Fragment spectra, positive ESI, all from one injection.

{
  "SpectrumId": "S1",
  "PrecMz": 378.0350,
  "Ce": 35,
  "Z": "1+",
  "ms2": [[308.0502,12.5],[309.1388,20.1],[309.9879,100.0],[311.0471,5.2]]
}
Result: Likely inorganic or metal-containing ion. This scan alone may not settle the call. Confidence 0.78. Retention 25.1 min.

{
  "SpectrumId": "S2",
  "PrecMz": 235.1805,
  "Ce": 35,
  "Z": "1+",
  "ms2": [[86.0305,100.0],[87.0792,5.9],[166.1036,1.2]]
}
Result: Ion formula probably C14H23N2O+. Much of the strong signal is not assigned to this ion. Retention 25.1 min.

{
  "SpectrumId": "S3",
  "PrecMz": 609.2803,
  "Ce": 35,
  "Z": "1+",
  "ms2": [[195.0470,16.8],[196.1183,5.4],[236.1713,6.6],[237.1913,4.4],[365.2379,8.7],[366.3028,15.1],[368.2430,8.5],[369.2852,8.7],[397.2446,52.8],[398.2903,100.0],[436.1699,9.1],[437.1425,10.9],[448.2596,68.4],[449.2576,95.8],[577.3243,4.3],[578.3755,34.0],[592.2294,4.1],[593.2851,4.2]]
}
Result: Ion formula probably C33H41N2O9+. This scan alone may not settle the call. Retention 25.1 min.

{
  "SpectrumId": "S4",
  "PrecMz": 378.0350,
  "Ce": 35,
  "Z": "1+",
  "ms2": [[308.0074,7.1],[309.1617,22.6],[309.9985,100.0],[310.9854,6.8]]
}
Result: Likely inorganic or metal-containing ion. This scan alone may not settle the call. Confidence 0.78. Retention 25.1 min.

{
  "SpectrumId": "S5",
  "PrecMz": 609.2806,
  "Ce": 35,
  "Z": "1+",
  "ms2": [[195.0436,13.1,"C13H7O2+"],[196.1448,5.8],[236.1821,6.9],[237.1415,3.8],[365.2224,7.4,"C23H29N2O2+"],[366.3366,13.3],[368.2126,5.1],[369.3069,10.2],[397.2024,49.7,"C24H29O5+"],[398.2296,100.0],[436.2763,8.0],[437.2764,10.9],[448.1817,52.1],[449.2849,94.9],[577.2759,4.3],[578.2721,33.9],[592.2169,4.4],[593.2800,3.8]]
}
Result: [M+H]+ of C33H40N2O9; best candidate, uncertain: Reserpine, COC(=O)C1C2CC3c4[nH]c5cc(OC)ccc5c4CCN3CC2CC(OC(=O)c2cc(OC)c(OC)c(OC)c2)C1OC. This scan alone may not settle the call. Confidence 0.58. Retention 25.1 min.
Candidates for C33H40N2O9 [M+H]+, with the chance of each: Reserpine, COC(=O)C1C2CC3c4[nH]c5cc(OC)ccc5c4CCN3CC2CC(OC(=O)c2cc(OC)c(OC)c(OC)c2)C1OC, p=58%; Methoserpidine, COC(=O)C1C2CC3c4[nH]c5ccc(OC)cc5c4CCN3CC2CC(OC(=O)c2cc(OC)c(OC)c(OC)c2)C1OC, p=10%; none of these, p=32%

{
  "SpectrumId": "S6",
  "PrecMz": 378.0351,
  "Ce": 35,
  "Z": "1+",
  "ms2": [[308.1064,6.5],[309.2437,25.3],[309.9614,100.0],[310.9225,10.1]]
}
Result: Likely inorganic or metal-containing ion. This scan alone may not settle the call. Confidence 0.78. Retention 25.1 min.

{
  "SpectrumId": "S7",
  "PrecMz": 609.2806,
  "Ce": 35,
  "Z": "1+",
  "ms2": [[195.0762,18.4,"C9H11N2O3+"],[196.1595,6.0],[236.1265,5.9,"C13H18NO3+"],[237.1984,3.0],[365.2375,7.4],[366.2432,15.6,"C24H32NO2+"],[368.2123,8.1],[369.2048,9.7],[397.2567,57.1],[398.2209,100.0],[436.1965,10.1,"C22H30NO8+"],[437.2781,11.5,"C27H37N2O3+"],[448.2654,67.4],[449.2483,91.2],[577.4714,7.5],[578.3067,28.1],[592.4406,4.2],[593.2622,3.3]]
}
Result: [M+H]+ of C33H40N2O9; best candidate, uncertain: Reserpine, COC(=O)C1C2CC3c4[nH]c5cc(OC)ccc5c4CCN3CC2CC(OC(=O)c2cc(OC)c(OC)c(OC)c2)C1OC. This scan alone may not settle the call. Confidence 0.52. Retention 25.2 min.
Candidates for C33H40N2O9 [M+H]+, with the chance of each: Reserpine, COC(=O)C1C2CC3c4[nH]c5cc(OC)ccc5c4CCN3CC2CC(OC(=O)c2cc(OC)c(OC)c(OC)c2)C1OC, p=52%; Methoserpidine, COC(=O)C1C2CC3c4[nH]c5ccc(OC)cc5c4CCN3CC2CC(OC(=O)c2cc(OC)c(OC)c(OC)c2)C1OC, p=8%; none of these, p=40%

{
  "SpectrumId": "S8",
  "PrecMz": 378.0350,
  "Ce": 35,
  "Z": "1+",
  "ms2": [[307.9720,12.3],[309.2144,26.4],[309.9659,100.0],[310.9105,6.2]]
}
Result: Likely inorganic or metal-containing ion. This scan alone may not settle the call. Confidence 0.78. Retention 25.2 min.

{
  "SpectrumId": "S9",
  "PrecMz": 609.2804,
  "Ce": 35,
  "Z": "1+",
  "ms2": [[195.0337,13.3],[196.1844,5.0],[236.1099,8.3],[237.1646,4.6,"C18H21+"],[365.2614,7.8],[366.2328,13.1],[368.2267,5.7],[369.2975,11.2],[397.2228,58.2,"C21H33O7+"],[398.2603,100.0],[436.2424,8.5],[437.2786,11.8,"C27H37N2O3+"],[448.1995,53.8],[449.2416,92.6,"C27H33N2O4+"],[577.2849,4.4],[578.4042,35.9],[592.2001,5.3],[593.3498,4.0]]
}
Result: [M+H]+ of C33H40N2O9; best candidate, uncertain: Reserpine, COC(=O)C1C2CC3c4[nH]c5cc(OC)ccc5c4CCN3CC2CC(OC(=O)c2cc(OC)c(OC)c(OC)c2)C1OC. This scan alone may not settle the call. Confidence 0.58. Retention 25.2 min.
Candidates for C33H40N2O9 [M+H]+, with the chance of each: Reserpine, COC(=O)C1C2CC3c4[nH]c5cc(OC)ccc5c4CCN3CC2CC(OC(=O)c2cc(OC)c(OC)c(OC)c2)C1OC, p=58%; Methoserpidine, COC(=O)C1C2CC3c4[nH]c5ccc(OC)cc5c4CCN3CC2CC(OC(=O)c2cc(OC)c(OC)c(OC)c2)C1OC, p=10%; none of these, p=32%

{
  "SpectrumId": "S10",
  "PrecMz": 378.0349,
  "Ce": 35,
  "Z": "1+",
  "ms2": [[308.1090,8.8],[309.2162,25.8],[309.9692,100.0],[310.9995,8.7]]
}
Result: Likely inorganic or metal-containing ion. Confidence 0.80. Retention 25.2 min.

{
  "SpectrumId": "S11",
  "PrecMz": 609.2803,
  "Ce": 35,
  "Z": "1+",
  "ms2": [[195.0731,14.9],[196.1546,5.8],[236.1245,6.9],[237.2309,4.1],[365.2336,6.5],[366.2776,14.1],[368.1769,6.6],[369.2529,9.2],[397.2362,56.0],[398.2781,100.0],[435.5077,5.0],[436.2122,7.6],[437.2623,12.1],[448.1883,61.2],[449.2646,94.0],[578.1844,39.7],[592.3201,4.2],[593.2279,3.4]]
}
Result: Ion formula probably C33H41N2O9+. This scan alone may not settle the call. Retention 25.2 min.

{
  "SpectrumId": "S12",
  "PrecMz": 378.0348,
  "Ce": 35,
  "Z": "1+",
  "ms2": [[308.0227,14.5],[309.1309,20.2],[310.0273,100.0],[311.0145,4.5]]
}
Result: Likely inorganic or metal-containing ion. This scan alone may not settle the call. Confidence 0.78. Retention 25.2 min.

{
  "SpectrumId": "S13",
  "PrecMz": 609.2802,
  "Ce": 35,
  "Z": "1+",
  "ms2": [[195.0606,16.0,"C5H11N2O6+"],[196.0759,5.0,"C13H10NO+"],[236.1304,8.6],[237.2124,4.4],[365.2230,6.7],[366.1885,13.4],[368.2855,8.9],[369.2968,8.8],[397.2182,57.6],[398.2994,100.0],[435.4152,4.0],[436.2104,9.9,"C26H30NO5+"],[437.1606,11.7,"C25H25O7+"],[448.1938,68.6],[449.2136,98.2],[577.4000,9.5],[578.3208,36.9],[592.3736,5.0]]
}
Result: [M+H]+ of C33H40N2O9; best candidate, uncertain: Reserpine, COC(=O)C1C2CC3c4[nH]c5cc(OC)ccc5c4CCN3CC2CC(OC(=O)c2cc(OC)c(OC)c(OC)c2)C1OC. Confidence 0.56. Retention 25.2 min.
Candidates for C33H40N2O9 [M+H]+, with the chance of each: Reserpine, COC(=O)C1C2CC3c4[nH]c5cc(OC)ccc5c4CCN3CC2CC(OC(=O)c2cc(OC)c(OC)c(OC)c2)C1OC, p=56%; none of these, p=44%

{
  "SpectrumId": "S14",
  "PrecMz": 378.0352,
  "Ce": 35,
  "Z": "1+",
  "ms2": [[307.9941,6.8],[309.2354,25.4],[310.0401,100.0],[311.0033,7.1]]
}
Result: Likely inorganic or metal-containing ion. This scan alone may not settle the call. Confidence 0.78. Retention 25.3 min.

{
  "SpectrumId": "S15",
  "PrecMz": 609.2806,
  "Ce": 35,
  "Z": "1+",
  "ms2": [[195.0554,16.3,"C12H7N2O+"],[196.1780,7.6],[236.1331,8.4],[365.1922,7.4],[366.2338,11.2],[368.2224,7.4,"C23H30NO3+"],[369.2628,9.4],[397.1938,62.9],[398.2825,100.0,"C29H36N+"],[435.3860,4.5],[436.2125,8.4,"C26H30NO5+"],[437.2285,12.2],[448.2363,73.3],[449.2852,98.8],[577.4009,7.4],[578.2718,33.6],[592.2432,3.6],[593.3659,4.8]]
}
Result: [M+H]+ of C33H40N2O9; best candidate, uncertain: Reserpine, COC(=O)C1C2CC3c4[nH]c5cc(OC)ccc5c4CCN3CC2CC(OC(=O)c2cc(OC)c(OC)c(OC)c2)C1OC. This scan alone may not settle the call. Confidence 0.58. Retention 25.3 min.
Candidates for C33H40N2O9 [M+H]+, with the chance of each: Reserpine, COC(=O)C1C2CC3c4[nH]c5cc(OC)ccc5c4CCN3CC2CC(OC(=O)c2cc(OC)c(OC)c(OC)c2)C1OC, p=58%; Methoserpidine, COC(=O)C1C2CC3c4[nH]c5ccc(OC)cc5c4CCN3CC2CC(OC(=O)c2cc(OC)c(OC)c(OC)c2)C1OC, p=10%; none of these, p=32%

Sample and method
Listed for the study as a whole: Jatropha curcas, blank sample
Mass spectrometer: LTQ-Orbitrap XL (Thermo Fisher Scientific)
This injection: organism: Jatropha curcas; dev stage: stage 3; isolate: KDRI2022_SE15_JC0003
Data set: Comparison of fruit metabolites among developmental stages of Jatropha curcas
